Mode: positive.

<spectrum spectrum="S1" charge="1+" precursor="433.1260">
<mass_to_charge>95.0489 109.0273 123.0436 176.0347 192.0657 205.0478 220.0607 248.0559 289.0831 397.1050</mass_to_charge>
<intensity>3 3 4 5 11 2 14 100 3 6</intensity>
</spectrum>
Likely formula C20H20N2O9 ([M+H]+, ion C20H21N2O9+). Confidence 0.83. Eluted at 253 s.
Peaks:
- m/z 123.0436 C7H7O2+
- m/z 176.0347 C9H6NO3+
- m/z 192.0657 C10H10NO3+
- m/z 220.0607 C11H10NO4+
- m/z 248.0559 C12H10NO5+
Possible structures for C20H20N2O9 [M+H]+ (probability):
- 0.08 Trichodermamide A, COc1ccc2cc(NC(=O)C3=NOC4C(O)C=CC(O)C4(O)C3)c(=O)oc2c1OC
- 0.06 COc1ccc2cc(OC(=O)C3=NOC4C(O)C=CC(O)C4(O)C3)c(=O)[nH]c2c1OC
- 0.86 something else

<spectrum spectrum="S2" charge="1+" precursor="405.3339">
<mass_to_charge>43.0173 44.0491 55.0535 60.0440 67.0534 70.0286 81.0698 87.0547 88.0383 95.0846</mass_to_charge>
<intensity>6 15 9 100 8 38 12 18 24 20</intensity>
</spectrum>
Fragments with one fitting formula: 95.0846 C7H11+, 88.0383 C3H6NO2+, 87.0547 C3H7N2O+, 81.0698 C6H9+, 70.0286 C3H4NO+, 67.0534 C5H7+, 60.0440 C2H6NO+, 55.0535 C4H7+, 44.0491 C2H6N+, 43.0173 C2H3O+. Candidate ion formulas, none certain: C21H45N2O5+ (score 0.47, explains 97%). Eluted at 255 s.

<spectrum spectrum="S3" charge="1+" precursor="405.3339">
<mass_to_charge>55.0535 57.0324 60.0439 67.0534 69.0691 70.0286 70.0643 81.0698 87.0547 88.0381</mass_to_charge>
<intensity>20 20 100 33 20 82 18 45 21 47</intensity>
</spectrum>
Fragments with one fitting formula: 88.0381 C3H6NO2+, 87.0547 C3H7N2O+, 81.0698 C6H9+, 70.0643 C4H8N+, 70.0286 C3H4NO+, 69.0691 C5H9+, 67.0534 C5H7+, 60.0439 C2H6NO+, 57.0324 C3H5O+, 55.0535 C4H7+. Often a marker: 70.0643 (proline immonium); isomers are possible. Candidate ion formulas, none certain: C21H45N2O5+ (score 0.39, explains 97%). Eluted at 257 s.

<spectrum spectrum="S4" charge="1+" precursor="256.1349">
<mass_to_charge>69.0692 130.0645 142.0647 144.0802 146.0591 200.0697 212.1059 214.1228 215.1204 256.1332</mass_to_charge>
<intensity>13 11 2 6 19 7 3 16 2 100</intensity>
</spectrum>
Likely formula C16H17NO2 ([M+H]+, ion C16H18NO2+). Class: Indoles and derivatives. Confidence 0.82. Eluted at 258 s.
Peaks:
- m/z 69.0692 C5H9+
- m/z 130.0645 C9H8N+
- m/z 142.0647 C10H8N+
- m/z 144.0802 C10H10N+
- m/z 146.0591 C9H8NO+
- m/z 200.0697 C12H10NO2+
- m/z 212.1059 C14H14NO+
- m/z 214.1228 C14H16NO+
- m/z 256.1332 precursor
Possible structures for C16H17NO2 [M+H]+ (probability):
- 0.08 3-acetonylidene-7-prenylindolin-2-one, CC(=O)C=C1C(=O)Nc2c(CC=C(C)C)cccc21
- 0.07 3-[1-(3-methylbut-2-enyl)indol-3-yl]prop-2-enoic acid, CC(C)=CCn1cc(C=CC(=O)O)c2ccccc21
- 0.85 something else

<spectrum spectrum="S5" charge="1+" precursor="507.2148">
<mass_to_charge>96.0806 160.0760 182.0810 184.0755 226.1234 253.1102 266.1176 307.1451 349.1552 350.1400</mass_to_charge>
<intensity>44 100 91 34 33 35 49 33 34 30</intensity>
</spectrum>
Fragments with one fitting formula: 96.0806 C6H10N+. Eluted at 259 s.

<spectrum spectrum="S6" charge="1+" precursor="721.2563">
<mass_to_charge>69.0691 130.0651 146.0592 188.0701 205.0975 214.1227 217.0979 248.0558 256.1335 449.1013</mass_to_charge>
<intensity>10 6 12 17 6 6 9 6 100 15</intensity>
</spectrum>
Fragments with one fitting formula: 130.0651 C9H8N+, 69.0691 C5H9+. Eluted at 260 s.

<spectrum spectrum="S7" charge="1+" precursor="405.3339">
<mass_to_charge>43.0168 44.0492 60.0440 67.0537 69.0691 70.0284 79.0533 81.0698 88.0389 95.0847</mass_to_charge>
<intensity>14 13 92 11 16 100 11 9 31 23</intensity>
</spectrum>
Fragments with one fitting formula: 95.0847 C7H11+, 88.0389 C3H6NO2+, 81.0698 C6H9+, 79.0533 C6H7+, 70.0284 C3H4NO+, 69.0691 C5H9+, 67.0537 C5H7+, 60.0440 C2H6NO+, 44.0492 C2H6N+, 43.0168 C2H3O+. Candidate ion formulas, none certain: C21H45N2O5+ (score 0.40, explains 93%). Eluted at 261 s.

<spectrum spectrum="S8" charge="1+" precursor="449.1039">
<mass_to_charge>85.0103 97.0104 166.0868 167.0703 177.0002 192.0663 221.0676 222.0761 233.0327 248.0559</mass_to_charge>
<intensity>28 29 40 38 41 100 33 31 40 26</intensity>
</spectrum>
Likely formula C20H20N2O8S ([M+H]+, ion C20H21N2O8S+). Confidence 0.98. Eluted at 261 s.
Peaks:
- m/z 85.0103 C4H5S+
- m/z 97.0104 C5H5S+
- m/z 166.0868 C9H12NO2+
- m/z 167.0703 C9H11O3+
- m/z 177.0002 C9H5O2S+
- m/z 221.0676 C11H11NO4+•
- m/z 222.0761 C11H12NO4+
- m/z 248.0559 C12H10NO5+
Possible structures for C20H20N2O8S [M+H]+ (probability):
- 0.29 Aspergillazine A, COc1ccc2cc(NC(=O)C34CC5(O)C(C=CC(O)C5ON3)S4)c(=O)oc2c1OC
- 0.11 COc1ccc2cc(NC(=O)C3=NOC4C(O)C=CC(S)C4(O)C3)c(=O)oc2c1OC
- 0.60 something else

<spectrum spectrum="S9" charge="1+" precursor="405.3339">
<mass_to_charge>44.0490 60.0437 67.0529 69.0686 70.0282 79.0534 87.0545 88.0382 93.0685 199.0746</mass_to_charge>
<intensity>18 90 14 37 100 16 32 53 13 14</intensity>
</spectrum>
Fragments with one fitting formula: 88.0382 C3H6NO2+, 87.0545 C3H7N2O+, 79.0534 C6H7+, 70.0282 C3H4NO+, 60.0437 C2H6NO+, 44.0490 C2H6N+. Candidate ion formulas, none certain: C21H45N2O5+ (score 0.14, explains 71%). Eluted at 263 s.

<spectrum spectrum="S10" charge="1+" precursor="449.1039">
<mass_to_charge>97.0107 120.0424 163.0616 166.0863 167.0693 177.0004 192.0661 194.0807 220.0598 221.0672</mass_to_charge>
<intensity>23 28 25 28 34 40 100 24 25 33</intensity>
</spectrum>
Likely formula C20H20N2O8S ([M+H]+, ion C20H21N2O8S+). A better scan would help confirm this. Confidence 0.92. Eluted at 264 s.
Peaks:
- m/z 97.0107 C5H5S+
- m/z 163.0616 C9H9NO2+•
- m/z 166.0863 C9H12NO2+
- m/z 167.0693 C9H11O3+
- m/z 177.0004 C9H5O2S+
- m/z 192.0661 C10H10NO3+
- m/z 194.0807 C10H12NO3+
- m/z 220.0598 C11H10NO4+
- m/z 221.0672 C11H11NO4+•
Possible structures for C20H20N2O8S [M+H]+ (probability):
- 0.26 Aspergillazine A, COc1ccc2cc(NC(=O)C34CC5(O)C(C=CC(O)C5ON3)S4)c(=O)oc2c1OC
- 0.10 COc1ccc2cc(NC(=O)C3=NOC4C(O)C=CC(S)C4(O)C3)c(=O)oc2c1OC
- 0.64 something else

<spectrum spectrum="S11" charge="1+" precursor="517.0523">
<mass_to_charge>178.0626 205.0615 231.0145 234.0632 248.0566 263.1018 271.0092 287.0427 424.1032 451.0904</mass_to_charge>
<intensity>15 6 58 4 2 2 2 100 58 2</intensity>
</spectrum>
Likely formula C20H21ClN2O8S2 ([M+H]+, ion C20H22ClN2O8S2+). A better scan would help confirm this. Confidence 0.77. Eluted at 265 s.
Peaks:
- m/z 178.0626 C7H13ClNO2+
- m/z 205.0615 C9H14ClO3+
- m/z 231.0145 C9H11O3S2+
- m/z 424.1032 C19H22NO8S+
Possible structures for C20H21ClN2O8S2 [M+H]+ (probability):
- 0.29 COc1ccc(C2SSC34CC5(O)C(Cl)C=CC(O)C5ON3C(=O)C2NC4=O)c(O)c1OC
- 0.05 COc1cc(C2SSC34CC5(O)C(Cl)C=CC(O)C5ON3C(=O)C2NC4=O)cc(O)c1OC
- 0.04 COc1cc(OC)c(O)c(C2SSC34CC5(O)C(Cl)C=CC(O)C5ON3C(=O)C2NC4=O)c1
- 0.62 something else

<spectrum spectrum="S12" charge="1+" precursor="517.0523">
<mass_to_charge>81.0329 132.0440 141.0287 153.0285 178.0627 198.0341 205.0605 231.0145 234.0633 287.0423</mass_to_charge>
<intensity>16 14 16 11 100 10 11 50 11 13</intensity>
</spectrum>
Likely formula C20H21ClN2O8S2 ([M+H]+, ion C20H22ClN2O8S2+). Confidence 0.75. Eluted at 265 s.
Peaks:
- m/z 81.0329 C5H5O+
- m/z 132.0440 C8H6NO+
- m/z 141.0287 C5H5N2O3+
- m/z 153.0285 C6H5N2O3+
- m/z 178.0627 C7H13ClNO2+
- m/z 205.0605 C10H9N2O3+
- m/z 231.0145 C9H11O3S2+
Possible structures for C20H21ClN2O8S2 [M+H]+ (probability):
- 0.41 COc1ccc(C2SSC34CC5(O)C(Cl)C=CC(O)C5ON3C(=O)C2NC4=O)c(O)c1OC
- 0.07 COc1cc(C2SSC34CC5(O)C(Cl)C=CC(O)C5ON3C(=O)C2NC4=O)cc(O)c1OC
- 0.06 COc1cc(OC)c(O)c(C2SSC34CC5(O)C(Cl)C=CC(O)C5ON3C(=O)C2NC4=O)c1
- 0.46 something else

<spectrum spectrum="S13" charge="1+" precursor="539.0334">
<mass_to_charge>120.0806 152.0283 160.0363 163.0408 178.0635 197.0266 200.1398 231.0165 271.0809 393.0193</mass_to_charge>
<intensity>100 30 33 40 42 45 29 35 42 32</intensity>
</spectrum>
Likely formula C20H21ClN2O8S2 ([M+Na]+, ion C20H21ClN2NaO8S2+). This ion alone may not settle the call. Confidence 0.75. Eluted at 265 s.
Peaks:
- m/z 120.0806 C8H10N+
- m/z 152.0283 C5H11ClNS+
- m/z 160.0363 C7H7NNaO2+
- m/z 197.0266 C9H9O3S+

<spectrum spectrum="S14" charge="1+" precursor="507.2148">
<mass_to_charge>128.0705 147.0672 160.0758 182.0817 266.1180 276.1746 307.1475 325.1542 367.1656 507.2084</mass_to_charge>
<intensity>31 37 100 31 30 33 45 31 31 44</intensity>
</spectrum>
Candidate ion formulas, none certain: C28H31N2O7+ (score 0.63, explains 86%). If C28H31N2O7+: fragment formulas: 367.1656 C21H23N2O4+, 325.1542 C19H21N2O3+, 276.1746 C20H22N+, 266.1180 C17H16NO2+, 182.0817 C9H12NO3+, 160.0758 C10H10NO+, 128.0705 C6H10NO2+. Eluted at 265 s.

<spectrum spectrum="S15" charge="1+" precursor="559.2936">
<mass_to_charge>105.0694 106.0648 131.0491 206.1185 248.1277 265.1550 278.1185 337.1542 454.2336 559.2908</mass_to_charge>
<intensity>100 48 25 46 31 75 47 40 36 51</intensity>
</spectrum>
Likely formula C32H38N4O5 ([M+H]+, ion C32H39N4O5+). Confidence 0.88. Eluted at 266 s.
Peaks:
- m/z 105.0694 C8H9+
- m/z 106.0648 C7H8N+
- m/z 131.0491 C9H7O+
- m/z 248.1277 C14H18NO3+
- m/z 265.1550 C14H21N2O3+
- m/z 337.1542 C20H21N2O3+
- m/z 454.2336 C25H32N3O5+
- m/z 559.2908 precursor
Possible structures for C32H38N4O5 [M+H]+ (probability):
- 0.20 CC(C)C(NC(=O)CC(NC(=O)CC(NC(=O)CC(N)c1ccccc1)c1ccccc1)c1ccccc1)C(=O)O (in silico)
- 0.80 something else

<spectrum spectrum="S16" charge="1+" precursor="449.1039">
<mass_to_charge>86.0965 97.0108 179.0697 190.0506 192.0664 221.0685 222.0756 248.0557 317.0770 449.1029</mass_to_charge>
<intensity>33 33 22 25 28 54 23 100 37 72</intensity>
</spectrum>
Likely formula C20H20N2O8S ([M+H]+, ion C20H21N2O8S+). A better scan would help confirm this. Confidence 0.92. Eluted at 266 s.
Peaks:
- m/z 86.0965 C5H12N+
- m/z 97.0108 C5H5S+
- m/z 179.0697 C10H11O3+
- m/z 221.0685 C11H11NO4+•
- m/z 222.0756 C11H12NO4+
- m/z 248.0557 C12H10NO5+
- m/z 317.0770 C15H13N2O6+
- m/z 449.1029 precursor
Possible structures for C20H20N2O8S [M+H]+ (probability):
- 0.26 Aspergillazine A, COc1ccc2cc(NC(=O)C34CC5(O)C(C=CC(O)C5ON3)S4)c(=O)oc2c1OC
- 0.10 COc1ccc2cc(NC(=O)C3=NOC4C(O)C=CC(S)C4(O)C3)c(=O)oc2c1OC
- 0.64 something else

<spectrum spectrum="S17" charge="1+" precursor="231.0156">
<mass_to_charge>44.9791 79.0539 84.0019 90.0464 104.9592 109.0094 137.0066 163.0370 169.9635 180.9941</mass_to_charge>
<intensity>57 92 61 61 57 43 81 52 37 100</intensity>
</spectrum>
Tentative composition C9H11O3S2+. Confidence 0.55. Eluted at 267 s.
Peaks:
- m/z 44.9791 CHS+
- m/z 79.0539 C6H7+
- m/z 90.0464 C7H6+•
- m/z 109.0094 C6H5S+
- m/z 180.9941 C8H5O3S+
Possible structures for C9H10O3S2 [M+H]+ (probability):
- 0.14 2-methylsulfanyl-3-methylsulfonylbenzaldehyde, CSc1c(C=O)cccc1S(C)(=O)=O
- 0.04 3-methylsulfanyl-4-methylsulfonylbenzaldehyde, CSc1cc(C=O)ccc1S(C)(=O)=O
- 0.82 something else

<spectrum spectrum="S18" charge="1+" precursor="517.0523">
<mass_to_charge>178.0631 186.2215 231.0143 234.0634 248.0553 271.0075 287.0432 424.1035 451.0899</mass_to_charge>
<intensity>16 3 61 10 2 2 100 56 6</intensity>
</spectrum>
Likely formula C20H21ClN2O8S2 ([M+H]+, ion C20H22ClN2O8S2+). A better scan would help confirm this. Confidence 0.77. Eluted at 267 s.
Peaks:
- m/z 178.0631 C7H13ClNO2+
- m/z 231.0143 C9H11O3S2+
- m/z 424.1035 C19H22NO8S+
- m/z 451.0899 C20H20ClN2O8+
Possible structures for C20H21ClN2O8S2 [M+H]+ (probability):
- 0.29 COc1ccc(C2SSC34CC5(O)C(Cl)C=CC(O)C5ON3C(=O)C2NC4=O)c(O)c1OC
- 0.05 COc1cc(C2SSC34CC5(O)C(Cl)C=CC(O)C5ON3C(=O)C2NC4=O)cc(O)c1OC
- 0.04 COc1cc(OC)c(O)c(C2SSC34CC5(O)C(Cl)C=CC(O)C5ON3C(=O)C2NC4=O)c1
- 0.62 something else

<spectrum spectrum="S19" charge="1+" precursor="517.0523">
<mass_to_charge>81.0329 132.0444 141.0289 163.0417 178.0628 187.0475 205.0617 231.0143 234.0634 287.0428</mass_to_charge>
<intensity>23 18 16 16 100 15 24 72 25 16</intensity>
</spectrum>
Likely formula C20H21ClN2O8S2 ([M+H]+, ion C20H22ClN2O8S2+). Confidence 0.75. Eluted at 267 s.
Peaks:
- m/z 81.0329 C5H5O+
- m/z 132.0444 C8H6NO+
- m/z 141.0289 C5H5N2O3+
- m/z 163.0417 C6H11O3S+
- m/z 178.0628 C7H13ClNO2+
- m/z 187.0475 C4H12ClN2O4+
- m/z 205.0617 C9H14ClO3+
- m/z 231.0143 C9H11O3S2+
Possible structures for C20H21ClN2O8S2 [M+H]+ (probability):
- 0.41 COc1ccc(C2SSC34CC5(O)C(Cl)C=CC(O)C5ON3C(=O)C2NC4=O)c(O)c1OC
- 0.07 COc1cc(C2SSC34CC5(O)C(Cl)C=CC(O)C5ON3C(=O)C2NC4=O)cc(O)c1OC
- 0.06 COc1cc(OC)c(O)c(C2SSC34CC5(O)C(Cl)C=CC(O)C5ON3C(=O)C2NC4=O)c1
- 0.46 something else

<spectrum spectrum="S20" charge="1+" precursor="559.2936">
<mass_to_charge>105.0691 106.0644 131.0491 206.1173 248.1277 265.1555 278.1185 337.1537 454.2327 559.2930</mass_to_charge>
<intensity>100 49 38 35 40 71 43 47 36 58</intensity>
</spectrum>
Likely formula C32H38N4O5 ([M+H]+, ion C32H39N4O5+). Confidence 0.87. Eluted at 267 s.
Peaks:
- m/z 105.0691 C8H9+
- m/z 106.0644 C7H8N+
- m/z 131.0491 C9H7O+
- m/z 206.1173 C12H16NO2+
- m/z 248.1277 C14H18NO3+
- m/z 265.1555 C14H21N2O3+
- m/z 337.1537 C20H21N2O3+
- m/z 454.2327 C25H32N3O5+
- m/z 559.2930 precursor
Possible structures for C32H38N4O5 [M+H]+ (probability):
- 0.20 CC(C)C(NC(=O)CC(NC(=O)CC(NC(=O)CC(N)c1ccccc1)c1ccccc1)c1ccccc1)C(=O)O (in silico)
- 0.80 something else

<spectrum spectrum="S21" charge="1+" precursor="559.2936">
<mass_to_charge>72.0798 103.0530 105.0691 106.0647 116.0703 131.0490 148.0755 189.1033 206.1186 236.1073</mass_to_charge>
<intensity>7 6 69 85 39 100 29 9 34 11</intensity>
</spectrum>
Tentative composition C32H39N4O5+. Confidence 0.73. Eluted at 267 s.
Peaks:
- m/z 72.0798 C4H10N+
- m/z 103.0530 C8H7+
- m/z 105.0691 C8H9+
- m/z 106.0647 C7H8N+
- m/z 116.0703 C5H10NO2+
- m/z 131.0490 C9H7O+
- m/z 148.0755 C9H10NO+
- m/z 236.1073 C16H14NO+

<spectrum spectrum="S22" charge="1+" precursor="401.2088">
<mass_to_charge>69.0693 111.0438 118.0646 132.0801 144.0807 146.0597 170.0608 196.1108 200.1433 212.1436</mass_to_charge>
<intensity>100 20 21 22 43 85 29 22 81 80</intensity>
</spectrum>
Fragments with one fitting formula: 144.0807 C10H10N+, 132.0801 C9H10N+, 118.0646 C8H8N+, 111.0438 C6H7O2+, 69.0693 C5H9+. Eluted at 268 s.

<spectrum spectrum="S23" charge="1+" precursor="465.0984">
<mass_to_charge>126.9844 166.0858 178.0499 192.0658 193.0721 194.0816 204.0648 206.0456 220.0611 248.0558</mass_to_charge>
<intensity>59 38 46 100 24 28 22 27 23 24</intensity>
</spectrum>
Likely formula C20H20N2O9S ([M+H]+, ion C20H21N2O9S+). A better scan would help confirm this. Confidence 0.86. Eluted at 268 s.
Peaks:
- m/z 126.9844 C5H3O2S+
- m/z 166.0858 C9H12NO2+
- m/z 178.0499 C9H8NO3+
- m/z 192.0658 C10H10NO3+
- m/z 194.0816 C10H12NO3+
- m/z 204.0648 C11H10NO3+
- m/z 220.0611 C11H10NO4+
- m/z 248.0558 C12H10NO5+

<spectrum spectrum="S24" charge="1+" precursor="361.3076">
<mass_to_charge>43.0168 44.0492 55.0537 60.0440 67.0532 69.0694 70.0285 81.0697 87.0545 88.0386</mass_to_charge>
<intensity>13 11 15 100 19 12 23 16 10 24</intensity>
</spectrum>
Likely formula C19H40N2O4 ([M+H]+, ion C19H41N2O4+). Confidence 0.75. Eluted at 269 s.
Peaks:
- m/z 43.0168 C2H3O+
- m/z 44.0492 C2H6N+
- m/z 55.0537 C4H7+
- m/z 60.0440 C2H6NO+
- m/z 67.0532 C5H7+
- m/z 69.0694 C5H9+
- m/z 70.0285 C3H4NO+
- m/z 81.0697 C6H9+
- m/z 87.0545 C3H7N2O+
- m/z 88.0386 C3H6NO2+

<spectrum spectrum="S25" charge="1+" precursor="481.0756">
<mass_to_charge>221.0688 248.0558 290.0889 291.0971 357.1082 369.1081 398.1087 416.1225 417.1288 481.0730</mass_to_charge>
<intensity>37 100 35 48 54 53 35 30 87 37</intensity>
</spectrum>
Likely formula C20H20N2O8S2 ([M+H]+, ion C20H21N2O8S2+). Confidence 0.88. Eluted at 270 s.
Peaks:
- m/z 221.0688 C11H11NO4+•
- m/z 369.1081 C19H17N2O6+
- m/z 398.1087 C20H18N2O7+•
- m/z 416.1225 C20H20N2O8+•
- m/z 417.1288 C20H21N2O8+
- m/z 481.0730 precursor
Possible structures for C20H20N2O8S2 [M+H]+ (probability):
- 0.06 Gliovirin, COc1ccc(C2SSC34CC56OC5C=CC(O)C6ON3C(=O)C2NC4=O)c(O)c1OC
- 0.06 Dithioaspergillazine A, COc1ccc2cc(NC(=O)C34CC5(O)C(C=CC(O)C5ON3)SS4)c(=O)oc2c1OC
- 0.88 something else

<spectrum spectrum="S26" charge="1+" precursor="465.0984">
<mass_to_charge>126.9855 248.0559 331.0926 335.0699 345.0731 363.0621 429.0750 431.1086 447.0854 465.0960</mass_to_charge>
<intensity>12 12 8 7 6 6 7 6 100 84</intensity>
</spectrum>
Likely formula C20H20N2O9S ([M+H]+, ion C20H21N2O9S+). A better scan would help confirm this. Confidence 0.85. Eluted at 270 s.
Peaks:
- m/z 126.9855 C5H3O2S+
- m/z 248.0559 C12H10NO5+
- m/z 331.0926 C16H15N2O6+
- m/z 335.0699 C15H15N2O5S+
- m/z 345.0731 C13H17N2O7S+
- m/z 429.0750 C20H17N2O7S+
- m/z 431.1086 C20H19N2O9+
- m/z 447.0854 C20H19N2O8S+
- m/z 465.0960 precursor

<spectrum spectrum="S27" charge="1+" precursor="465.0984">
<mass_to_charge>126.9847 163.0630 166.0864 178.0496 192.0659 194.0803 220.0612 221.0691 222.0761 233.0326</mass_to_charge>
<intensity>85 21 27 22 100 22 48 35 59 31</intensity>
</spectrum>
Likely formula C20H20N2O9S ([M+H]+, ion C20H21N2O9S+). A better scan would help confirm this. Confidence 0.86. Eluted at 271 s.
Peaks:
- m/z 126.9847 C5H3O2S+
- m/z 163.0630 C9H9NO2+•
- m/z 166.0864 C9H12NO2+
- m/z 178.0496 C9H8NO3+
- m/z 192.0659 C10H10NO3+
- m/z 194.0803 C10H12NO3+
- m/z 221.0691 C14H9N2O+
- m/z 222.0761 C11H12NO4+

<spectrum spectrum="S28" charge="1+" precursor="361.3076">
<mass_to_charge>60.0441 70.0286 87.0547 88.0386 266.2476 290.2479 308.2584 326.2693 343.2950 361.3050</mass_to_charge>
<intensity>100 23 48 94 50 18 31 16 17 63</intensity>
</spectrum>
Likely formula C19H40N2O4 ([M+H]+, ion C19H41N2O4+). A better scan would help confirm this. Confidence 0.71. Eluted at 271 s.
Peaks:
- m/z 60.0441 C2H6NO+
- m/z 70.0286 C3H4NO+
- m/z 87.0547 C3H7N2O+
- m/z 88.0386 C3H6NO2+
- m/z 266.2476 C17H32NO+
- m/z 290.2479 C19H32NO+
- m/z 308.2584 C19H34NO2+
- m/z 326.2693 C19H36NO3+
- m/z 343.2950 C19H39N2O3+
- m/z 361.3050 precursor

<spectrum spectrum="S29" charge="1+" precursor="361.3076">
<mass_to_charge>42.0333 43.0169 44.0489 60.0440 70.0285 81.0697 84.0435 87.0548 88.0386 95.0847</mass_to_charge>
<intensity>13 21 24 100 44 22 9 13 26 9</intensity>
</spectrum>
Likely formula C19H40N2O4 ([M+H]+, ion C19H41N2O4+). Confidence 0.75. Eluted at 271 s.
Peaks:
- m/z 42.0333 C2H4N+
- m/z 43.0169 C2H3O+
- m/z 44.0489 C2H6N+
- m/z 60.0440 C2H6NO+
- m/z 70.0285 C3H4NO+
- m/z 81.0697 C6H9+
- m/z 84.0435 C4H6NO+
- m/z 87.0548 C3H7N2O+
- m/z 88.0386 C3H6NO2+
- m/z 95.0847 C7H11+

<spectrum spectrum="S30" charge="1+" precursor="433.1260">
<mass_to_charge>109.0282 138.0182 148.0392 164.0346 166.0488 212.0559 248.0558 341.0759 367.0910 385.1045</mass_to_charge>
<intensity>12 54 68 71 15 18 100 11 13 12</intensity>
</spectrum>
[M+H]+ of C20H20N2O9; a weak lead is Trichodermamide A, COc1ccc2cc(NC(=O)C3=NOC4C(O)C=CC(O)C4(O)C3)c(=O)oc2c1OC or something close to it. Confidence 0.56. Eluted at 271 s.
Peaks:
- m/z 109.0282 C6H5O2+
- m/z 138.0182 C6H4NO3+
- m/z 148.0392 C8H6NO2+
- m/z 164.0346 C8H6NO3+
- m/z 166.0488 C8H8NO3+
- m/z 212.0559 C9H10NO5+
- m/z 248.0558 C12H10NO5+
- m/z 341.0759 C17H13N2O6+
- m/z 367.0910 C19H15N2O6+
Possible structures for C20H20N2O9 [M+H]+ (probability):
- 0.28 COc1ccc2cc(OC(=O)C3=NOC4C(O)C=CC(O)C4(O)C3)c(=O)[nH]c2c1OC
- 0.12 Trichodermamide A, COc1ccc2cc(NC(=O)C3=NOC4C(O)C=CC(O)C4(O)C3)c(=O)oc2c1OC
- 0.09 Trichodermamide D, COc1ccc2cc(NC(=O)C3=NOC4C(O)C(O)C=CC4(O)C3)c(=O)oc2c1OC
- 0.51 something else

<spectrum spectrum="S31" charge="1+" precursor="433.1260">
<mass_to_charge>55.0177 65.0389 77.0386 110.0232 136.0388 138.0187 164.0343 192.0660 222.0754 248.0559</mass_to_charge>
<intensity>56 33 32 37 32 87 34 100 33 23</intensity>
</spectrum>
[M+H]+ of C20H20N2O9; a weak lead is Trichodermamide A, COc1ccc2cc(NC(=O)C3=NOC4C(O)C=CC(O)C4(O)C3)c(=O)oc2c1OC or something close to it. A better scan would help confirm this. Confidence 0.54. Eluted at 271 s.
Peaks:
- m/z 55.0177 C3H3O+
- m/z 65.0389 C5H5+
- m/z 77.0386 C6H5+
- m/z 110.0232 C5H4NO2+
- m/z 136.0388 C7H6NO2+
- m/z 138.0187 C6H4NO3+
- m/z 164.0343 C8H6NO3+
- m/z 192.0660 C10H10NO3+
- m/z 222.0754 C11H12NO4+
- m/z 248.0559 C12H10NO5+
Possible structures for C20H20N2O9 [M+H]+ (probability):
- 0.22 COc1ccc2cc(OC(=O)C3=NOC4C(O)C=CC(O)C4(O)C3)c(=O)[nH]c2c1OC
- 0.10 Trichodermamide A, COc1ccc2cc(NC(=O)C3=NOC4C(O)C=CC(O)C4(O)C3)c(=O)oc2c1OC
- 0.08 Trichodermamide D, COc1ccc2cc(NC(=O)C3=NOC4C(O)C(O)C=CC4(O)C3)c(=O)oc2c1OC
- 0.60 something else

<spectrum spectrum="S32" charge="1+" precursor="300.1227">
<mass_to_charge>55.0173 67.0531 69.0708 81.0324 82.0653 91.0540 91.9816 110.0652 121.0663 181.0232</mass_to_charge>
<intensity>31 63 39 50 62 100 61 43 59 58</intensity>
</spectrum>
Likely formula C15H19NO4 ([M+Na]+, ion C15H19NNaO4+). A better scan would help confirm this. Confidence 0.91. Eluted at 272 s.
Peaks:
- m/z 55.0173 C3H3O+
- m/z 67.0531 C5H7+
- m/z 81.0324 C5H5O+
- m/z 82.0653 C5H8N+
- m/z 91.0540 C7H7+

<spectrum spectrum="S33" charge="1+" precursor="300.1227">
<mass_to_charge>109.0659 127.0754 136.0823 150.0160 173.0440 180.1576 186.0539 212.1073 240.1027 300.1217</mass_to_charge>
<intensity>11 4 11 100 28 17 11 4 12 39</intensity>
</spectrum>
Likely formula C15H19NO4 ([M+Na]+, ion C15H19NNaO4+). This ion alone may not settle the call. Confidence 0.88. Eluted at 273 s.
Peaks:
- m/z 150.0160 C5H5NNaO3+
- m/z 173.0440 C8H8NNaO2+•
- m/z 186.0539 C11H8NO2+
- m/z 212.1073 C14H14NO+
- m/z 300.1217 precursor

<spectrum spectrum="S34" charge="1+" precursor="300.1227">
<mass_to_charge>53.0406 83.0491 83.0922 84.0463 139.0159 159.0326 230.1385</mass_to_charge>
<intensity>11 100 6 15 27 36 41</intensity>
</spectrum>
Likely formula C15H19NO4 ([M+Na]+, ion C15H19NNaO4+). A better scan would help confirm this. Confidence 0.91. Eluted at 273 s.
Peaks:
- m/z 83.0491 C5H7O+

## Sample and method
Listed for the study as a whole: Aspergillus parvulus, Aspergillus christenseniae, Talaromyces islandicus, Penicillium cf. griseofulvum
MS platform: 6545 Q-TOF LC/MS
Study design: Screening of filamentous fungi for production of quinones (toluquinone, terreic acid, anthraquinones) on several agar and liquid media. Extracts of colonies, agar or supernatant were analysed by UHPLC-DAD-QTOF MS to see which strains and media yield the quinones.
Project: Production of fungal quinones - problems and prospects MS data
Tags: Penicillium, quinones, toluquinone, terreic acid, anthraquinones
Repository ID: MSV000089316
